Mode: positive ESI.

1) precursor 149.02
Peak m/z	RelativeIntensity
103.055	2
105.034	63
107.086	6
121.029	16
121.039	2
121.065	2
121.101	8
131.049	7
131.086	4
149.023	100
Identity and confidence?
No confident formula. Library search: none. It comes off at 3.5 min.

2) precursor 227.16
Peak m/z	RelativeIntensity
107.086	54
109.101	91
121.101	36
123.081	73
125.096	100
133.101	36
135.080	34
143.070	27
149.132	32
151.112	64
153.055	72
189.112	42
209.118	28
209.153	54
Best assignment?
No confident formula. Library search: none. It comes off at 3.5 min.

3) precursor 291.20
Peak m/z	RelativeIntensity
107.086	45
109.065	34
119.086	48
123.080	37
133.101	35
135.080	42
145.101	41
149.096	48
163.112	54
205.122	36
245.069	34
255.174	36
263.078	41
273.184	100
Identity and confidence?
No confident formula. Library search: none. It comes off at 3.5 min.

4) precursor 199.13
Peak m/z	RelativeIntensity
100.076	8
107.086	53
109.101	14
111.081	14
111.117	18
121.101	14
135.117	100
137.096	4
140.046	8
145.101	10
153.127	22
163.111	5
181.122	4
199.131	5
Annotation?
No confident formula. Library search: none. It comes off at 3.5 min.

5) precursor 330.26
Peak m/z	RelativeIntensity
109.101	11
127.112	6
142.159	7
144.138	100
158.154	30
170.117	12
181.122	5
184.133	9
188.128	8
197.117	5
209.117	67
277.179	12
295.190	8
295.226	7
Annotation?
By mass alone: 127.112 C8H15O+, 109.101 C8H13+. No confident formula. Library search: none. It comes off at 3.5 min.

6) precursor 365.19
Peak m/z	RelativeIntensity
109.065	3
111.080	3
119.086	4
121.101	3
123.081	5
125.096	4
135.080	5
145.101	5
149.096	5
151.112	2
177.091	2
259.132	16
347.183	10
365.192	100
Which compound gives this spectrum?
By mass alone: 151.112 C10H15O+, 145.101 C11H13+, 135.080 C9H11O+, 125.096 C8H13O+, 123.081 C8H11O+, 119.086 C9H11+, 111.080 C7H11O+, 109.065 C7H9O+. No confident formula. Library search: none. It comes off at 3.5 min.

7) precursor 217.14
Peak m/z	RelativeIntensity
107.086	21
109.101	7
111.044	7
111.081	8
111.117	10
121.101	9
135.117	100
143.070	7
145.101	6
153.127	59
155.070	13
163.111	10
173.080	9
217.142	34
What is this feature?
By mass alone: 143.070 C7H11O3+. No confident formula. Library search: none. It comes off at 3.5 min.

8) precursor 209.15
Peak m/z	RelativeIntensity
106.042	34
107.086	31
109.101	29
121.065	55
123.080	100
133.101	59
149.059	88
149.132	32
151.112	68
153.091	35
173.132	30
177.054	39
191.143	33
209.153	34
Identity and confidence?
No confident formula. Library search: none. It comes off at 3.6 min.

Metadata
The study covers: Homo sapiens, Felis catus
MS platform: qExactive
Preparation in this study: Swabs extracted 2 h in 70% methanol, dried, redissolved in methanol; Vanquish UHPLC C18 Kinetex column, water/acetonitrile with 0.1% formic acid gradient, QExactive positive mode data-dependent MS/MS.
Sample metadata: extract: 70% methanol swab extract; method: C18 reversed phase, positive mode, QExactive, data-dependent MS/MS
Project: Fermentation Festival Samples GNPS
